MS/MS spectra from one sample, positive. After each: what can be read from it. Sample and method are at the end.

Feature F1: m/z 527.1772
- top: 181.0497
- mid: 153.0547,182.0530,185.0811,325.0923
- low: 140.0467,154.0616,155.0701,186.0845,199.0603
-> [M+H]+ of C24H30O13; a weak lead is COc1cc(C(=O)OCC2OC(Oc3cc(OC)c(OC)c(OC)c3)C(O)C(O)C2O)cc(OC)c1O or something close to it. Eluted at 4.3 min.
Ranked candidates for C24H30O13 [M+H]+: 12% COc1cc(C(=O)OCC2OC(Oc3cc(OC)c(OC)c(OC)c3)C(O)C(O)C2O)cc(OC)c1O | 4% COc1cc(OC)c(OC2OC(COC(=O)c3cc(OC)c(O)c(OC)c3)C(O)C(O)C2O)c(OC)c1 (in silico) | 84% something else
Fragment ions: 153.0547 C8H9O3+ | 181.0497 C9H9O4+ | 185.0811 C9H13O4+ | 199.0603 C9H11O5+ | 325.0923 C15H17O8+

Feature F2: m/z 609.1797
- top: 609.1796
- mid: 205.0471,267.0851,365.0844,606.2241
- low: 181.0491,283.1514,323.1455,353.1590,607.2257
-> C26H34NaO15+; most likely C26H34O15 as [M+Na]+. No structure assigned. Eluted at 3.4 min.
Ranked candidates for C26H34O15 [M+Na]+: 12% COc1cc(C(=O)OCC2OC(Oc3c(OC)cc(C(O)C(O)CO)cc3OC)C(O)C(O)C2O)cc(OC)c1O (in silico) | 11% COc1cc(C(=O)OCC2OC(OC(CO)C(O)c3cc(OC)c(O)c(OC)c3)C(O)C(O)C2O)cc(OC)c1O | 77% something else
Fragment ions: 181.0491 C9H9O4+ | 205.0471 C9H10NaO4+ | 323.1455 C15H24NaO6+ | 609.1796 C26H34NaO15+ precursor

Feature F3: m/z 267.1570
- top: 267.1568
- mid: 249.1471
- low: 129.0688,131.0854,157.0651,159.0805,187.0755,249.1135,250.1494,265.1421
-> C13H24NaO4+; most likely C13H24O4 as [M+Na]+. No structure assigned. Eluted at 3.9 min.
Ranked candidates for C13H24O4 [M+Na]+: 28% Brassylic acid, O=C(O)CCCCCCCCCCCC(=O)O | 72% something else
Fragment ions: 129.0688 C10H9+ loss of C3H15NaO4 | 131.0854 C10H11+ loss of C3H13NaO4 | 249.1471 C13H22NaO3+ loss of H2O | 267.1568 C13H24NaO4+ precursor

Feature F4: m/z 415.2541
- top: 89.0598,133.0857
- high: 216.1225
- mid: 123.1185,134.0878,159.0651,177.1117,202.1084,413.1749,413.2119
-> Likely Nonaethylene glycol, OCCOCCOCCOCCOCCOCCOCCOCCOCCO (C18H38O10, [M+H]+). Class: Organooxygen compounds. Eluted at 3.6 min.
Ranked candidates for C18H38O10 [M+H]+: 84% Nonaethylene glycol, OCCOCCOCCOCCOCCOCCOCCOCCOCCO | 16% something else
Fragment ions: 89.0598 C4H9O2+ from *CCOCCO | 133.0857 C6H13O3+ from *CCOCCOCCO | 159.0651 C7H11O4+ | 177.1117 C8H17O4+ from *CCOCCOCCOCCO

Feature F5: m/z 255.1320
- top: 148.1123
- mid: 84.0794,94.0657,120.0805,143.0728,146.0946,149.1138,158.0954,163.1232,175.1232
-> C12H19N2O4+; most likely C12H18N2O4 as [M+H]+. No structure assigned. Eluted at 1.0 min.
Ranked candidates for C12H18N2O4 [M+H]+: 30% pyrraline, NC(CCCCn1c(C=O)ccc1CO)C(=O)O | 70% something else
Fragment ions: 84.0794 C5H10N+ loss of C7H9NO4 | 94.0657 C6H8N+ loss of C6H11NO4 | 120.0805 C8H10N+ loss of C4H9NO4 | 148.1123 C10H14N+ loss of C2H5NO4 | 158.0954 C11H12N+ loss of CH7NO4 | 163.1232 C10H15N2+ loss of C2H4O4 | 175.1232 C11H15N2+ loss of CH4O4

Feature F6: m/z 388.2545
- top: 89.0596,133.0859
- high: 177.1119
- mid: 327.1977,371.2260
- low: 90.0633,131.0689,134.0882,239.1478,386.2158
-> Likely Octaethylene glycol, OCCOCCOCCOCCOCCOCCOCCOCCO (C16H34O9, [M+NH4]+). Eluted at 3.4 min.
Ranked candidates for C16H34O9 [M+NH4]+: 89% Octaethylene glycol, OCCOCCOCCOCCOCCOCCOCCOCCO | 11% something else
Fragment ions: 89.0596 C4H9O2+ from *CCOCCO | 131.0689 C6H11O3+ | 133.0859 C6H13O3+ from *CCOCCOCCO | 177.1119 C8H17O4+ from *CCOCCOCCOCCO | 371.2260 C16H35O9+ loss of NH3

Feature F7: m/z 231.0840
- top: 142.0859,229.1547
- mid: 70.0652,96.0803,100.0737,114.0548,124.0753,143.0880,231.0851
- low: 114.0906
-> Low-mass fragments fit 114.0548 C5H8NO2+, 70.0652 C4H8N+. Often a marker: 70.0652 (proline immonium); isomers are possible. Eluted at 0.3 min.

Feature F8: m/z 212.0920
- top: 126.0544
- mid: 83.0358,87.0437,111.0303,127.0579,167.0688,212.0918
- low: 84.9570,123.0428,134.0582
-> C10H14NO4+; most likely C10H13NO4 as [M+H]+. No structure assigned. Eluted at 0.5 min.
Fragment ions: 87.0437 C4H7O2+ loss of C6H7NO2 | 126.0544 C6H8NO2+ loss of C4H6O2 | 167.0688 C9H11O3+ loss of CH3NO | 212.0918 C10H14NO4+ precursor

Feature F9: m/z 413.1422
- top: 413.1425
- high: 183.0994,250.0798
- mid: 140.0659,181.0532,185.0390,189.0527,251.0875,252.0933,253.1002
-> C17H26NaO10+; most likely C17H26O10 as [M+Na]+. No structure assigned. A better scan would help confirm this. Eluted at 1.3 min.
Ranked candidates for C17H26O10 [M+Na]+: 43% COc1cc(CC(O)CO)cc(OC)c1OC1OC(CO)C(O)C(O)C1O | 57% something else
Fragment ions: 183.0994 C8H16NaO3+ | 251.0875 C11H16NaO5+ loss of C6H10O5 | 413.1425 C17H26NaO10+ precursor

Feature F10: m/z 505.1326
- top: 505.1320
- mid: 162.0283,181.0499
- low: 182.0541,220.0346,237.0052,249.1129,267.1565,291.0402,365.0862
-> [M+Na]+ of C22H26O12; a weak lead is 4-Hydroxy-2-methoxyphenol 1-O-(6-O-syringoyl)glucoside, COc1cc(O)ccc1OC1OC(COC(=O)c2cc(OC)c(O)c(OC)c2)C(O)C(O)C1O or something close to it. Eluted at 3.9 min.
Ranked candidates for C22H26O12 [M+Na]+: 24% COc1cc(OC2OC(COC(=O)c3cc(OC)c(O)c(OC)c3)C(O)C(O)C2O)ccc1O | 22% 4-Hydroxy-2-methoxyphenol 1-O-(6-O-syringoyl)glucoside, COc1cc(O)ccc1OC1OC(COC(=O)c2cc(OC)c(O)c(OC)c2)C(O)C(O)C1O | 54% something else
Fragment ions: 181.0499 C9H9O4+ | 249.1129 C14H17O4+ | 505.1320 C22H26NaO12+ precursor

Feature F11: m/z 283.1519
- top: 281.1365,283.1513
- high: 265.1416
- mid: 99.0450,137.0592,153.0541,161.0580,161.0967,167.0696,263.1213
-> Ranked ion formulas (unconfirmed): C15H23O5+, score 0.78; C13H24NaO5+, score 0.11. If right, neutral C15H22O5, [M+H]+. Under C15H23O5+: main product ions: 265.1416 C15H21O4+, 167.0696 C9H11O3+, 161.0967 C11H13O+, 153.0541 C8H9O3+, 137.0592 C8H9O2+, 99.0450 C5H7O2+. Precursor loses H2O to 265.1416. Eluted at 3.6 min.

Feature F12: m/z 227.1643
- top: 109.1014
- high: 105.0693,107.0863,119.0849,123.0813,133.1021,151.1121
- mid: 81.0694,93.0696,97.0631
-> C13H23O3+; most likely C13H22O3 as [M+H]+. No structure assigned. Eluted at 3.9 min.
Fragment ions: 81.0694 C6H9+ loss of C7H14O3 | 93.0696 C7H9+ loss of C6H14O3 | 105.0693 C8H9+ loss of C5H14O3 | 107.0863 C8H11+ loss of C5H12O3 | 109.1014 C8H13+ loss of C5H10O3 | 119.0849 C9H11+ loss of C4H12O3 | 123.0813 C8H11O+ loss of C5H12O2 | 133.1021 C10H13+ loss of C3H10O3 | 151.1121 C10H15O+ loss of C3H8O2

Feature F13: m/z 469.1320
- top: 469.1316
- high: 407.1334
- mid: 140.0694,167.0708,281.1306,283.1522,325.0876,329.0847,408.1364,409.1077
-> [M+Na]+ of C19H26O12; a weak lead is COc1cc(OC2OC(COC(=O)CC(C)(O)CC(=O)O)C(O)C(O)C2O)ccc1O or something close to it. Eluted at 3.1 min.
Ranked candidates for C19H26O12 [M+Na]+: 63% COc1cc(OC2OC(COC(=O)CC(C)(O)CC(=O)O)C(O)C(O)C2O)ccc1O | 37% something else
Fragment ions: 167.0708 C9H11O3+ | 325.0876 C13H18NaO8+ loss of C6H8O4 | 407.1334 C18H24NaO9+ loss of CH2O3 | 409.1077 C17H22NaO10+ loss of C2H4O2 | 469.1316 C19H26NaO12+ precursor

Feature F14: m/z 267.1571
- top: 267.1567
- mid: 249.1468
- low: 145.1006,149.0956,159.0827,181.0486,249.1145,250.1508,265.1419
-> [M+Na]+ of C13H24O4; a weak lead is Brassylic acid, O=C(O)CCCCCCCCCCCC(=O)O or something close to it. Eluted at 4.0 min.
Ranked candidates for C13H24O4 [M+Na]+: 40% Brassylic acid, O=C(O)CCCCCCCCCCCC(=O)O | 3% 7-Megastigmene-3,5,6,9-tetraol, CC(O)C=CC1(O)C(C)(C)CC(O)CC1(C)O | 57% something else
Fragment ions: 145.1006 C11H13+ loss of C2H11NaO4 | 149.0956 C10H13O+ loss of C3H11NaO3 | 249.1468 C13H22NaO3+ loss of H2O | 267.1567 C13H24NaO4+ precursor

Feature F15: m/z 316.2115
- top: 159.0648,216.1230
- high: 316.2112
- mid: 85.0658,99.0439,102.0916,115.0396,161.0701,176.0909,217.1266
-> Tentatively COC(=O)CCC(=O)OCCN1C(C)(C)CC(O)CC1(C)C (C16H29NO5, [M+H]+). Eluted at 2.2 min.
Ranked candidates for C16H29NO5 [M+H]+: 64% COC(=O)CCC(=O)OCCN1C(C)(C)CC(O)CC1(C)C | 6% C=C(CC(=O)OC)OOCCN1C(C)(C)CC(O)CC1(C)C | 3% COC(=O)CCC(=O)OCCN1C(C)(C)CCC(O)C1(C)C | 27% something else
Fragment ions: 85.0658 C5H9O+ | 99.0439 C5H7O2+ | 102.0916 C5H12NO+ | 115.0396 C5H7O3+ | 159.0648 C7H11O4+ loss of C9H19NO | 176.0909 C7H14NO4+ loss of C9H16O | 216.1230 C10H18NO4+ loss of C6H12O | 316.2112 C16H30NO5+ precursor

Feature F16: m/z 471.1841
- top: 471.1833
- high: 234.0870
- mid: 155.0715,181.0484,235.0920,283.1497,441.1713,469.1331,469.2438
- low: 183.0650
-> C20H32NaO11+; most likely C20H32O11 as [M+Na]+. No structure assigned. A better scan would help confirm this. Eluted at 3.5 min.
Ranked candidates for C20H32O11 [M+Na]+: 17% COc1cc(CCCO)cc(OC)c1OC(CO)COC1OC(CO)C(O)C(O)C1O (in silico) | 11% COc1cc(OC(CO)COC2OC(CO)C(O)C(O)C2O)c(OC)cc1CCCO | 72% something else
Fragment ions: 181.0484 C9H9O4+ | 183.0650 C9H11O4+ | 283.1497 C13H24NaO5+ loss of C7H8O6 | 441.1713 C19H30NaO10+ loss of CH2O | 471.1833 C20H32NaO11+ precursor

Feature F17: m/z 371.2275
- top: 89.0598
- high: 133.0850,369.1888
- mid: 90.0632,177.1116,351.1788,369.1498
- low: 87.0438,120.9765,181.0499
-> Likely Octaethylene glycol, OCCOCCOCCOCCOCCOCCOCCOCCO (C16H34O9, [M+H]+). Eluted at 3.4 min.
Ranked candidates for C16H34O9 [M+H]+: 81% Octaethylene glycol, OCCOCCOCCOCCOCCOCCOCCOCCO | 19% something else
Fragment ions: 87.0438 C4H7O2+ | 89.0598 C4H9O2+ from *CCOCCO | 133.0850 C6H13O3+ from *CCOCCOCCO | 177.1116 C8H17O4+ from *CCOCCOCCOCCO | 181.0499 C9H9O4+ loss of C7H26O5

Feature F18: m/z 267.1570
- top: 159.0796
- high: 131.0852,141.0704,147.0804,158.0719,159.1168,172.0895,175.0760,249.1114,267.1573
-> Low-mass fragments fit 159.1168 C12H15+, 131.0852 C10H11+. Eluted at 3.5 min.

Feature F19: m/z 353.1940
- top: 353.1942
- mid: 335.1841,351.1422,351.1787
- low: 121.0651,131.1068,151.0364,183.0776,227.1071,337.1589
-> Precursor loses H2O to 335.1841. Eluted at 3.6 min.

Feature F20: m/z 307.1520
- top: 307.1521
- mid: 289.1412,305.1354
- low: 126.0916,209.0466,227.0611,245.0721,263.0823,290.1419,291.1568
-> C15H24NaO5+; most likely C15H24O5 as [M+Na]+. No structure assigned. Eluted at 4.1 min.

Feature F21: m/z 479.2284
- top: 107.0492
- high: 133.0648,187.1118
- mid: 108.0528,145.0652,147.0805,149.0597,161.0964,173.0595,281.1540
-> [M+H]+ of C25H34O9; a weak lead is OCC1OC(OC(CCc2ccc(O)cc2)CC(O)CCc2ccc(O)cc2)C(O)C(O)C1O or something close to it. Eluted at 4.2 min.
Ranked candidates for C25H34O9 [M+H]+: 60% OCC1OC(OC(CCc2ccc(O)cc2)CC(O)CCc2ccc(O)cc2)C(O)C(O)C1O | 5% OCC1OC(OC(CCCCc2ccc(O)c(O)c2)CCc2ccc(O)cc2)C(O)C(O)C1O | 35% something else
Fragment ions: 107.0492 C7H7O+ | 133.0648 C9H9O+ | 145.0652 C10H9O+ | 147.0805 C10H11O+ | 149.0597 C9H9O2+ | 161.0964 C11H13O+ | 173.0595 C11H9O2+ | 187.1118 C13H15O+ | 281.1540 C19H21O2+ loss of C6H14O7

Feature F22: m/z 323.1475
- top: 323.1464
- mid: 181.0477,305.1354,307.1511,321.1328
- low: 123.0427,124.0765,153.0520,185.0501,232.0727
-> Precursor loses H2O to 305.1354. Low-mass fragments fit 124.0765 C7H10NO+. Eluted at 3.5 min.

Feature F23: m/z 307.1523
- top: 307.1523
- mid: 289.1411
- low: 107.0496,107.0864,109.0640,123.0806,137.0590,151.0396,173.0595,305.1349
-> C15H24NaO5+; most likely C15H24O5 as [M+Na]+. No structure assigned. A better scan would help confirm this. Eluted at 4.1 min.
Fragment ions: 107.0496 C7H7O+ | 107.0864 C8H11+ | 109.0640 C7H9O+ loss of C8H15NaO4 | 123.0806 C8H11O+ loss of C7H13NaO4 | 137.0590 C8H9O2+ loss of C7H15NaO3 | 151.0396 C8H7O3+ loss of C7H17NaO2 | 289.1411 C15H22NaO4+ loss of H2O | 307.1523 C15H24NaO5+ precursor

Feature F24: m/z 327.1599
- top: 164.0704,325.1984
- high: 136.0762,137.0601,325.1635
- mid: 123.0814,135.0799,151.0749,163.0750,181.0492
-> Composition C20H23O4+; not identified further. Much of the strong signal is not assigned to this ion. Eluted at 4.0 min.

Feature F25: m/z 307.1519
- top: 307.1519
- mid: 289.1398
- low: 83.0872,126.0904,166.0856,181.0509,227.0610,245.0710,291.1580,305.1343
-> C15H24NaO5+; most likely C15H24O5 as [M+Na]+. No structure assigned. Eluted at 4.1 min.

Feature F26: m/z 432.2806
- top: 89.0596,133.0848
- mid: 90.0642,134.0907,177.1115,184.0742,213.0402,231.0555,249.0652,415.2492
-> Likely Nonaethylene glycol, OCCOCCOCCOCCOCCOCCOCCOCCOCCO (C18H38O10, [M+NH4]+). Eluted at 3.6 min.
Ranked candidates for C18H38O10 [M+NH4]+: 83% Nonaethylene glycol, OCCOCCOCCOCCOCCOCCOCCOCCOCCO | 17% something else
Fragment ions: 89.0596 C4H9O2+ from *CCOCCO | 133.0848 C6H13O3+ from *CCOCCOCCO | 177.1115 C8H17O4+ from *CCOCCOCCOCCO | 184.0742 C12H10NO+

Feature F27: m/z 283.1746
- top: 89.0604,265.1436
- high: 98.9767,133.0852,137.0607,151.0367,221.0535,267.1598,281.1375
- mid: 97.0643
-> Tentatively Hexaethylene glycol, OCCOCCOCCOCCOCCOCCO (C12H26O7, [M+H]+). Eluted at 2.9 min.

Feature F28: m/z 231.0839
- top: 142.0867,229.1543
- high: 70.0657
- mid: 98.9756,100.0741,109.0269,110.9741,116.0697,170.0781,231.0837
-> Low-mass fragments fit 70.0657 C4H8N+. Often a marker: 70.0657 (proline immonium); isomers are possible. Eluted at 0.4 min.

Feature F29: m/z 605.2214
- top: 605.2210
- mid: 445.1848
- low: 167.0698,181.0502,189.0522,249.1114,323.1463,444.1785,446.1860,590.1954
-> [M+Na]+ of C28H38O13; a weak lead is Lyoniresinol 9'-glucoside, COc1cc(C2c3c(cc(OC)c(O)c3OC)CC(CO)C2COC2OC(CO)C(O)C(O)C2O)cc(OC)c1O or something close to it. Class: Lignan glycosides. Eluted at 3.7 min.
Ranked candidates for C28H38O13 [M+Na]+: 69% Lyoniresinol 9'-glucoside, COc1cc(C2c3c(cc(OC)c(O)c3OC)CC(CO)C2COC2OC(CO)C(O)C(O)C2O)cc(OC)c1O | 7% Lyoniresinol 9-glucoside, COc1cc(C2c3c(cc(OC)c(O)c3OC)CC(COC3OC(CO)C(O)C(O)C3O)C2CO)cc(OC)c1O | 3% COc1cc(CC(CO)C(COC2OC(CO)C(O)C(O)C2=O)Cc2cc(OC)c(O)c(OC)c2)cc(OC)c1O (in silico) | 21% something else
Fragment ions: 167.0698 C9H11O3+ | 181.0502 C9H9O4+ | 189.0522 C9H10NaO3+ | 605.2210 C28H38NaO13+ precursor

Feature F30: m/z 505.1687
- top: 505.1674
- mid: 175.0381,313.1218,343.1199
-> C23H30NaO11+; most likely C23H30O11 as [M+Na]+. No structure assigned. A better scan would help confirm this. Eluted at 1.3 min.
Ranked candidates for C23H30O11 [M+Na]+: 12% COc1cc(C(CO)C(O)c2ccc(OC3OC(CO)C(O)C(O)C3O)c(OC)c2)ccc1O | 88% something else
Fragment ions: 175.0381 C10H7O3+ | 343.1199 C19H19O6+ loss of C4H11NaO5 | 505.1674 C23H30NaO11+ precursor

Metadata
Organism: Homo sapiens
MS platform: maXis
Preparation in this study: C18 reversed-phase UPLC coupled to a Bruker Daltonics maXis Impact QTOF mass spectrometer for untargeted metabolomics.
This injection: method: C18 RP-UPLC, Bruker maXis Impact
Dataset: ONR Fecal match - ONR Plasma match
Keywords: human feces, human plasma
Accession: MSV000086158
